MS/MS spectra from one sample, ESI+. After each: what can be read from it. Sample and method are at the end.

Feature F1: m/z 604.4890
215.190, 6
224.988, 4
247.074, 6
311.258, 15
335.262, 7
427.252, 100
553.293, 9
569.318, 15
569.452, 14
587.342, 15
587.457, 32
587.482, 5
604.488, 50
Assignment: The ion is C37H66NO5+. A better scan would help confirm this. Retention time: 6.3 min.

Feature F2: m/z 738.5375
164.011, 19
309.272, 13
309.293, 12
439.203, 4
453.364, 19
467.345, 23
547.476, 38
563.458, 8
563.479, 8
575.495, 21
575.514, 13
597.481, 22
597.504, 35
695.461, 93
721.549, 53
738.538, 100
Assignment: Best ion formula, uncertain: C40H78NNaO7P+. Another ion of the same compound would help confirm this. Retention time: 6.3 min.

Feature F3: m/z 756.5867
184.073, 16 C5H15NO4P+
313.272, 2 C19H37O3+
381.225, 1
441.349, 2 C26H50O3P+
451.338, 1 C27H48O3P+
465.334, 1 C24H50O6P+
465.360, 2
483.352, 2
493.368, 1 C26H54O6P+
502.327, 1 C26H49NO6P+
560.503, 1 C36H66NO3+ (C7H17O4P lost)
563.337, 1
575.495, 3
593.517, 2
593.532, 1
615.510, 4 C36H72O5P+ (C7H11NO2 lost)
615.536, 11 C40H71O4+ (C3H12NO3P lost)
697.451, 1
721.565, 3
739.552, 1
739.610, 3
756.589, 100 precursor
Assignment: Best ion formula, uncertain: C43H83NO7P+. Retention time: 6.8 min.

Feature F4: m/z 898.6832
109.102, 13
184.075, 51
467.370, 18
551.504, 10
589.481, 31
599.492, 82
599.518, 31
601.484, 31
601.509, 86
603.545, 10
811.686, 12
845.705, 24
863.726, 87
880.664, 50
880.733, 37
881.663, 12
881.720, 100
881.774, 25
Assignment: Losses from the precursor: NH3 to 881.663. Low-mass fragments fit 109.102 C8H13+. Retention time: 7.2 min.

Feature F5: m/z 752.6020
171.101, 2 C9H15O3+
227.129, 13 C12H19O4+
439.348, 3
453.321, 17 C26H45O6+
455.325, 2
455.343, 4
463.342, 4 C28H47O5+
467.371, 2 C28H51O5+
479.337, 7 C28H47O6+
481.355, 35 C28H49O6+
489.352, 5
491.366, 3
507.357, 6
509.381, 15 C30H53O6+
547.473, 23 C35H63O4+
563.472, 2 C35H63O5+ (C9H19NO3 lost)
579.532, 11 C37H71O4+ (C7H11NO4 lost)
591.492, 4
717.565, 37 C44H77O7+ (H2O + NH3 lost)
717.607, 2
735.576, 9 C44H79O8+ (NH3 lost)
752.601, 100 precursor
Assignment: Best ion formula, uncertain: C44H82NO8+. Retention time: 6.5 min.

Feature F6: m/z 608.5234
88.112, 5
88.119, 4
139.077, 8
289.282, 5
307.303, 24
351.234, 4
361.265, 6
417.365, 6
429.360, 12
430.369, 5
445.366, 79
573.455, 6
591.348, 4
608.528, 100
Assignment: Low-mass fragments fit 139.077 C8H11O2+, 88.112 C5H14N+. Retention time: 6.5 min.

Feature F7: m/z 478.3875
88.081, 5
88.113, 94 C5H14N+
191.069, 14
355.056, 5
461.361, 29 C29H49O4+ (NH3 lost)
478.389, 100 precursor
Assignment: Best ion formula, uncertain: C29H52NO4+. Retention time: 6.3 min.

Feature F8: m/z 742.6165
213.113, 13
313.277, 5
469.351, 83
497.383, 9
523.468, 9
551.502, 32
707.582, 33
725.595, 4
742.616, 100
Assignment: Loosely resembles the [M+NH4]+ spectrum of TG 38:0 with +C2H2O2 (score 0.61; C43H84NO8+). Losses from the precursor: H2O + NH3 to 707.582. Retention time: 7.3 min.

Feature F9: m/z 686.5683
295.240, 4
313.252, 10 C22H33O+
337.273, 7 C21H37O3+
339.289, 43 C21H39O3+
387.290, 27 C25H39O3+
389.305, 6 C25H41O3+
495.440, 10 C31H59O4+ (C12H17NO lost)
651.533, 35 C43H71O4+ (H2O + NH3 lost)
669.539, 61
686.569, 100 precursor
Assignment: The ion is C43H76NO5+. Class: Glycerolipids. Retention time: 7.6 min.

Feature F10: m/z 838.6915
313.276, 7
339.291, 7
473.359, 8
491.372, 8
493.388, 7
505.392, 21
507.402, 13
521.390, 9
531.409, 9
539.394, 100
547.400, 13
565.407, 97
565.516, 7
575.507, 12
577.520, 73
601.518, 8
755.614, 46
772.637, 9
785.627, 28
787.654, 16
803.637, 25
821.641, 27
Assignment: Best ion formula, uncertain: C53H92NO6+. Retention time: 7.7 min.

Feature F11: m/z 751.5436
327.290, 7 C20H39O3+
337.296, 6
364.293, 5
387.285, 10
579.533, 100
751.545, 38 precursor
Assignment: Best ion formula, uncertain: C40H80O10P+. Retention time: 6.5 min.

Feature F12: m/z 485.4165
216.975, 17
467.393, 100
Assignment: The ion is C29H57O5+. Another ion of the same compound would help confirm this. Retention time: 6.0 min.

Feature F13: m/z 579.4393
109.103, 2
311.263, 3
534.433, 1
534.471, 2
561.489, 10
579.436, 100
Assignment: Best ion formula, uncertain: C33H64KO5+. Another ion of the same compound would help confirm this. Retention time: 7.3 min.

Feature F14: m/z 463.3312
223.086, 1 C14H11N2O+
235.087, 1 C15H11N2O+
239.079, 5
251.081, 22 C15H11N2O2+
252.087, 2
294.132, 1
305.140, 1
322.162, 1
350.198, 13
351.207, 17 C22H27N2O2+ (C8H16 lost)
445.319, 1
463.330, 100 precursor
Assignment: Tentatively 1,4-bis(octylamino)anthracene-9,10-dione, CCCCCCCCNc1ccc(NCCCCCCCC)c2c1C(=O)c1ccccc1C2=O or a related isomer (C30H42N2O2, [M+H]+). Retention time: 6.0 min.
Possible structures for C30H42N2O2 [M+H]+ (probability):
  1,4-bis(octylamino)anthracene-9,10-dione, CCCCCCCCNc1ccc(NCCCCCCCC)c2c1C(=O)c1ccccc1C2=O: 0.26
  1,4-bis(2-ethylhexylamino)anthracene-9,10-dione, CCCCC(CC)CNc1ccc(NCC(CC)CCCC)c2c1C(=O)c1ccccc1C2=O: 0.26
  other: 0.48

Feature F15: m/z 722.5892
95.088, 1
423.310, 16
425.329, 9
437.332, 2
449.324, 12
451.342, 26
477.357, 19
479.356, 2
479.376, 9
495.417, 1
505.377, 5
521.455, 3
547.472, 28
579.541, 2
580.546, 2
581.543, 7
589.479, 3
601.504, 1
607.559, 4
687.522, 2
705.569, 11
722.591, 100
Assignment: Tentative formulas, best first: C43H80NO7+ 0.42. Losses from the precursor: NH3 to 705.569. Retention time: 7.4 min.

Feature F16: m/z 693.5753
59.069, 10
197.089, 8
309.278, 7 C20H37O2+
340.987, 5
578.507, 40
582.219, 7
633.366, 11
676.513, 11
693.565, 100
Assignment: Best ion formula, uncertain: C41H77N2O6+. Another ion of the same compound would help confirm this. Retention time: 6.3 min.

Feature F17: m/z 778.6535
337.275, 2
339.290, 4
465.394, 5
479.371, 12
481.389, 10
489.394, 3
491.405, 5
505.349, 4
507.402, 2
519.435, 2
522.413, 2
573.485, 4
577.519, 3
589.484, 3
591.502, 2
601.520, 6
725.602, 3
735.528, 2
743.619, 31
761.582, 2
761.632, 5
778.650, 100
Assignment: Losses from the precursor: NH3 to 761.632, H2O + NH3 to 743.619. Retention time: 7.7 min.

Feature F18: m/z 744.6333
215.125, 6
239.242, 7
313.275, 41 C19H37O3+
341.311, 7
411.313, 11
423.348, 8
453.359, 8
471.367, 100 C27H51O6+
499.400, 9 C29H55O6+
551.505, 80 C35H67O4+ (C8H19NO4 lost)
603.536, 8
629.527, 4
643.539, 11
709.592, 23
Assignment: Tentatively CCCCCCCCCCCCCCCC(=O)OC(CO)COCC(COC(=O)CCCC)OC(=O)CCCCCCCCCCCCCCC or a related isomer (C43H82O8, [M+NH4]+). Retention time: 7.9 min.

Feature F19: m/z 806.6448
195.104, 1 C11H15O3+
265.259, 1
309.278, 4 C20H37O2+
339.294, 1
491.397, 1 C27H55O7+
505.358, 2 C30H49O6+
507.368, 20 C30H51O6+
509.372, 4
515.367, 1
515.386, 1
518.428, 2
533.382, 18 C32H53O6+
535.400, 6 C32H55O6+
549.489, 1 C35H65O4+
575.504, 7 C37H67O4+
577.516, 9 C37H69O4+
603.529, 4
771.613, 5 C48H83O7+ (H2O + NH3 lost)
771.644, 2
789.588, 2
789.629, 4 C48H85O8+ (NH3 lost)
806.646, 100 precursor
Assignment: Best ion formula, uncertain: C48H88NO8+. Retention time: 7.8 min.

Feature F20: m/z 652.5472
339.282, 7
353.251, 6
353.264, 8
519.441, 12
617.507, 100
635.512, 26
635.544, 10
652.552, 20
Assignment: Best ion formula, uncertain: C39H74NO6+. Retention time: 6.4 min.

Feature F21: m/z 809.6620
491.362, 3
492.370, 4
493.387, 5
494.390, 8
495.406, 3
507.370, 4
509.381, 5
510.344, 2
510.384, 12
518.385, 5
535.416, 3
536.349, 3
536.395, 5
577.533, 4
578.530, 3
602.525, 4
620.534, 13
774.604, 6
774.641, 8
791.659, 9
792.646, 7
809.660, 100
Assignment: Losses from the precursor: NH3 to 792.646, H2O to 791.659. Retention time: 7.4 min.

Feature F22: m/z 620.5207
109.104, 4
121.107, 4
159.120, 4
277.212, 3
323.242, 5
323.258, 12 C20H35O3+
325.273, 49 C20H37O3+
335.260, 45 C21H35O3+
337.270, 13
525.202, 9
585.470, 33
585.490, 69 C38H65O4+ (H2O + NH3 lost)
603.494, 49
603.521, 16
620.529, 100 precursor
Assignment: The ion is C38H70NO5+. A better scan would help confirm this. Retention time: 7.0 min.

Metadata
Organism: Homo sapiens
Time: 7 days
Material: white adipose tissue
Dose: 1 uM
Method: positive ion mode
Title: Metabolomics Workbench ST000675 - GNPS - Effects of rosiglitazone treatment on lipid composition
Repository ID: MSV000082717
